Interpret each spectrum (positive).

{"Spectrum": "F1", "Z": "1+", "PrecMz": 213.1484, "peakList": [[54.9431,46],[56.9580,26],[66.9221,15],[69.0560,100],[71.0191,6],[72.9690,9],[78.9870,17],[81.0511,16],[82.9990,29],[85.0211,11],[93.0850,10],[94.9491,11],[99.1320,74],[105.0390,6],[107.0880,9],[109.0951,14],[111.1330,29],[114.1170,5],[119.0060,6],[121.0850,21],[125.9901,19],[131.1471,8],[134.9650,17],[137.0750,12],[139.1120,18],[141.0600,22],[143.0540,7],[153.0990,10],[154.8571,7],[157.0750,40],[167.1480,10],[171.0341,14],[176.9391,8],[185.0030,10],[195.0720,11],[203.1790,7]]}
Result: No confident match or formula. Elutes at 96 s.

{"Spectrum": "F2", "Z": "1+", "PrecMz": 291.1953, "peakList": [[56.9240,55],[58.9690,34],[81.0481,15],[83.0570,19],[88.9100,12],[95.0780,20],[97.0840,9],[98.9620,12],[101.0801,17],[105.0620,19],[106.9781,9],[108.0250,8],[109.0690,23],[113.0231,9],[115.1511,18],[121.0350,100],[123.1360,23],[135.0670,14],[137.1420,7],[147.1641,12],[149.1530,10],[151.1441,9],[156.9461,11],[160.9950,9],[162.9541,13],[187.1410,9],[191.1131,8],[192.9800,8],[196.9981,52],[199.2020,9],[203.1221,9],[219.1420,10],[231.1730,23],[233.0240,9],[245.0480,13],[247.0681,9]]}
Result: Neutral losses: C2H4O2 to 231.1730. Elutes at 99 s.

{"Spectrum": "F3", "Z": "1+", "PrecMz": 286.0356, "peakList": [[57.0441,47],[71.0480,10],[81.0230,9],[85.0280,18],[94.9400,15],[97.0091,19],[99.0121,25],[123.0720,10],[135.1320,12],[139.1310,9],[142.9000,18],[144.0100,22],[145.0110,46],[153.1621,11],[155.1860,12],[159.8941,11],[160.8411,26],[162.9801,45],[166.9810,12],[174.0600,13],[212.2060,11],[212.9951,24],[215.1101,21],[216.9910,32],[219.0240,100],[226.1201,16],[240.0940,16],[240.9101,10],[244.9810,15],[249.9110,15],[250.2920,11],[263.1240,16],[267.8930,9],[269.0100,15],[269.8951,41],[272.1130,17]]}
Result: No confident match or formula. Elutes at 96 s.

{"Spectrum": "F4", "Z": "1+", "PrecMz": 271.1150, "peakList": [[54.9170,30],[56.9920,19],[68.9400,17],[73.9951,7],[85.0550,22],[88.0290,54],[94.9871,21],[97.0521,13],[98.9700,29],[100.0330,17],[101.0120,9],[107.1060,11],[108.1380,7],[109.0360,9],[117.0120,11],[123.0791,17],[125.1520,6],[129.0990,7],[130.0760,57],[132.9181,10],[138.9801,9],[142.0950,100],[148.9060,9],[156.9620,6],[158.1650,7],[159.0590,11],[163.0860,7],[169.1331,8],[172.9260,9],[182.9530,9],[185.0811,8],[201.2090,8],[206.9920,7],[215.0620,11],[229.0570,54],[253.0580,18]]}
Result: Not annotated. Elutes at 102 s.

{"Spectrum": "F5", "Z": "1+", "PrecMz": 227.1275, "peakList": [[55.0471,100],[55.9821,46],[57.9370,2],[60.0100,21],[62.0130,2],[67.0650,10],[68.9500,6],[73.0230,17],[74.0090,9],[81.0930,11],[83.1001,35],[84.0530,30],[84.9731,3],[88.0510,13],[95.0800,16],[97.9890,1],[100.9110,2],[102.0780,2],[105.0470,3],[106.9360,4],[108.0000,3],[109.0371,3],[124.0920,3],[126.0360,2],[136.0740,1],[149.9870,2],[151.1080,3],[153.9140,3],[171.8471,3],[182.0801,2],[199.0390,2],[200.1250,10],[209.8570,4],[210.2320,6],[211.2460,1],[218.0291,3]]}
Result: Composition C12H19O4+; not identified further. A better scan would help confirm this. Some main peaks are unassigned, so the spectrum may be mixed. Elutes at 96 s.

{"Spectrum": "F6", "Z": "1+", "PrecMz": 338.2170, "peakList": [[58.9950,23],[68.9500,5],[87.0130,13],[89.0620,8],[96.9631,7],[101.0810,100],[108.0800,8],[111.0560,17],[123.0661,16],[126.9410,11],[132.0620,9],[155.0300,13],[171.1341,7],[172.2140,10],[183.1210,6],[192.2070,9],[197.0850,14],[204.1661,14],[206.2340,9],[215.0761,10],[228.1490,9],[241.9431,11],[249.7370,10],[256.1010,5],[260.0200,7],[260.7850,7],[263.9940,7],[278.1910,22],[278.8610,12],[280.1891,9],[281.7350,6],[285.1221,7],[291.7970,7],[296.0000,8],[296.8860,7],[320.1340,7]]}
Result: No confident match or formula. Elutes at 96 s.

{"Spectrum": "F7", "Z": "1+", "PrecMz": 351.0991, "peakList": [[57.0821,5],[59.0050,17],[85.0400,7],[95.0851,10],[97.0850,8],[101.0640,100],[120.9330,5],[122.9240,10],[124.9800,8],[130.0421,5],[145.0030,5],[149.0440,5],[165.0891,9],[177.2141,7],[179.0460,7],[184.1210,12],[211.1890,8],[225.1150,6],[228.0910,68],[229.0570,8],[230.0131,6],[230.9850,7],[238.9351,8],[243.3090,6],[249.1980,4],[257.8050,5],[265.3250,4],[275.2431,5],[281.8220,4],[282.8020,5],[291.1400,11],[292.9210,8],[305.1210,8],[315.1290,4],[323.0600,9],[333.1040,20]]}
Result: No confident match or formula. Elutes at 96 s.

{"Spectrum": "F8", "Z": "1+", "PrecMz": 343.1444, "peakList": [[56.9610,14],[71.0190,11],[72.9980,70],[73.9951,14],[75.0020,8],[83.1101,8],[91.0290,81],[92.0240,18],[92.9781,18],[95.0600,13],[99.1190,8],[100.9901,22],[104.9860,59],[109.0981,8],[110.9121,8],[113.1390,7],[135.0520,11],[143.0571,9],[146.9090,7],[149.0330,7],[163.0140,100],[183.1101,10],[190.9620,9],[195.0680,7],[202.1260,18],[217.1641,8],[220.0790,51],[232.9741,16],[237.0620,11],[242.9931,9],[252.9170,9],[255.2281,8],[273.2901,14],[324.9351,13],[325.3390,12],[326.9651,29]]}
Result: Unassigned. Elutes at 101 s.

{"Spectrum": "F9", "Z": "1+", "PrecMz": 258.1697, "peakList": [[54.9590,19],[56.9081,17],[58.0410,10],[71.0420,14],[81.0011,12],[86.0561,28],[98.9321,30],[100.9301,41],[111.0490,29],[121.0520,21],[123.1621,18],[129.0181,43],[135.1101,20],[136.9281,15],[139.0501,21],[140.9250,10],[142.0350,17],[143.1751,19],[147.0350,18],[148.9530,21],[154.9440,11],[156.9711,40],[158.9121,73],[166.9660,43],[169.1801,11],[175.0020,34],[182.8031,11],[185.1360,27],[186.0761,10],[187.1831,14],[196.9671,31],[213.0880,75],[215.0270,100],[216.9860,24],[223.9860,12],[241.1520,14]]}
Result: Unassigned. Elutes at 101 s.

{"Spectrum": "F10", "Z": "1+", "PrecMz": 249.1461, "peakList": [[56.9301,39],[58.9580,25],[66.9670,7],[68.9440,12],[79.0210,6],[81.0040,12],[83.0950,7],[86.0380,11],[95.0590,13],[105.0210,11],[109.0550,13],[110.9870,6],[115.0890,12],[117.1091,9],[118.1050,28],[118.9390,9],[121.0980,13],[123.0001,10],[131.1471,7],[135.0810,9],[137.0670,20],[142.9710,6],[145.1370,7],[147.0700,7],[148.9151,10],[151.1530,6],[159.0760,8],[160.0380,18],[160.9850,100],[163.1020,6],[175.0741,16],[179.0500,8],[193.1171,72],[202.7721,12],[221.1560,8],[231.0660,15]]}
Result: Ion formula probably C13H22NaO3+. This ion alone may not settle the call. Some main peaks are unassigned, so the spectrum may be mixed. Elutes at 100 s.

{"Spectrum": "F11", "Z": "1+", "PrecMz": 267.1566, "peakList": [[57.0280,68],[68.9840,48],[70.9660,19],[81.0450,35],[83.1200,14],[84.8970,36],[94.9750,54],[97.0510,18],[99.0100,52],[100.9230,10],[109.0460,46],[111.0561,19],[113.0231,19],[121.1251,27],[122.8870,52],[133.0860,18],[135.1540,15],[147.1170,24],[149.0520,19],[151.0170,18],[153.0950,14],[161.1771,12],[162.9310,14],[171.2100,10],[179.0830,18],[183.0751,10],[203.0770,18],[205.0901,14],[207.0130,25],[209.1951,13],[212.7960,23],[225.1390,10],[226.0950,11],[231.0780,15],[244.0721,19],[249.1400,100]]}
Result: Not annotated. Elutes at 99 s.

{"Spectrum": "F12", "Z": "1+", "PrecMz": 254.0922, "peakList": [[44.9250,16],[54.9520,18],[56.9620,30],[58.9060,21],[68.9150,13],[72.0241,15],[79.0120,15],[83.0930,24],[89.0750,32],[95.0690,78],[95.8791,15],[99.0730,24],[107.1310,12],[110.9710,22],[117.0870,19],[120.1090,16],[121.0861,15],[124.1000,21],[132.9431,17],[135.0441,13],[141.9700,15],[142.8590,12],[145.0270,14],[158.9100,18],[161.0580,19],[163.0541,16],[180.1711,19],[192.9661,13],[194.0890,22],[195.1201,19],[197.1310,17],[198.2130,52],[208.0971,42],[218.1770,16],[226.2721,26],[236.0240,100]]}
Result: No confident match or formula. Elutes at 95 s.

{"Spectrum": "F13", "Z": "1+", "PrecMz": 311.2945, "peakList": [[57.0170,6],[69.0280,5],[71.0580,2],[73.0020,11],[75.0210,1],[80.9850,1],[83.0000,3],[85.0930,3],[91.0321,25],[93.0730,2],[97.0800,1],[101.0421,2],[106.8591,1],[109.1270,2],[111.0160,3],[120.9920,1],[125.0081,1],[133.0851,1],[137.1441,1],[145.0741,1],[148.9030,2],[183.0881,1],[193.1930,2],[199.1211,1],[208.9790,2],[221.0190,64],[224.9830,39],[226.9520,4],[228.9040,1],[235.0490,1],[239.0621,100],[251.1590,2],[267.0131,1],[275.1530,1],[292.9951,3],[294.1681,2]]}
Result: Ion formula probably C20H39O2+. Some main peaks are unassigned, so the spectrum may be mixed. Elutes at 101 s.

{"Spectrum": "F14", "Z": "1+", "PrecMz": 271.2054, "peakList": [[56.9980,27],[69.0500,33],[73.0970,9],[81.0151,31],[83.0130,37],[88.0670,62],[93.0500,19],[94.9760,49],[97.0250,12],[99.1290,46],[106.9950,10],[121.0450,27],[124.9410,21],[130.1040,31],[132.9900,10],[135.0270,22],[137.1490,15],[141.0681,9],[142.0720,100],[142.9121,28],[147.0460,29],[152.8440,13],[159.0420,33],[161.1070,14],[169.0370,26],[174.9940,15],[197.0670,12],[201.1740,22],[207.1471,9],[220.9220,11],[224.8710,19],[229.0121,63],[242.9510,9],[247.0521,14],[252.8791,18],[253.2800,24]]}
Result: Unknown. Elutes at 96 s.

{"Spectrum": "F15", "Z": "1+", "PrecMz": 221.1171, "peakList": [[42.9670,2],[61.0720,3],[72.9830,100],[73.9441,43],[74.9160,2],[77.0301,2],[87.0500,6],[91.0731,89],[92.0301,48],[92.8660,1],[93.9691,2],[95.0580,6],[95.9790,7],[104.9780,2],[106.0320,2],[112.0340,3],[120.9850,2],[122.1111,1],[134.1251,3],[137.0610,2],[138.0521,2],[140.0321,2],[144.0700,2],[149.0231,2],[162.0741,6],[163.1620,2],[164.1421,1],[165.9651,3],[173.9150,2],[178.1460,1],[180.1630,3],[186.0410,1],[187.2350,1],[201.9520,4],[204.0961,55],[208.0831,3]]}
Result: Ion formula probably C13H17O3+. A better scan would help confirm this. Some main peaks are unassigned, so the spectrum may be mixed. Elutes at 95 s.

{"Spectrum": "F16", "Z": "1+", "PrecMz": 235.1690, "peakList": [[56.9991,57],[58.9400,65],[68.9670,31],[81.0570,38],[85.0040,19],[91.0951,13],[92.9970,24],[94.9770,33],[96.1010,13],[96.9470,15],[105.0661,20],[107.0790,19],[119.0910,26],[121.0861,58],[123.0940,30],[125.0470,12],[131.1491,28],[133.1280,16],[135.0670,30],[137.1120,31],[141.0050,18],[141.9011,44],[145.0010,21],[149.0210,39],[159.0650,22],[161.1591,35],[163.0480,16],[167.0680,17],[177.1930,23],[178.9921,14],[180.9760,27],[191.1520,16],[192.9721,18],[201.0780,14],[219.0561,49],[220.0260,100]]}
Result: Not annotated. Elutes at 97 s.

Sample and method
Organism: Homo sapiens
Mass spectrometer: Orbitrap Eclipse
Preparation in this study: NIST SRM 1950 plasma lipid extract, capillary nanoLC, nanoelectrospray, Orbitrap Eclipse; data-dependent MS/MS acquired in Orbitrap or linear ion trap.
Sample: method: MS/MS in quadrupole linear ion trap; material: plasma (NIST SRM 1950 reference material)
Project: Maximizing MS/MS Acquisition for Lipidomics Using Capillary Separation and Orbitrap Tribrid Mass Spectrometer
Keywords: lipidomics, nanoLC, tribrid instrument
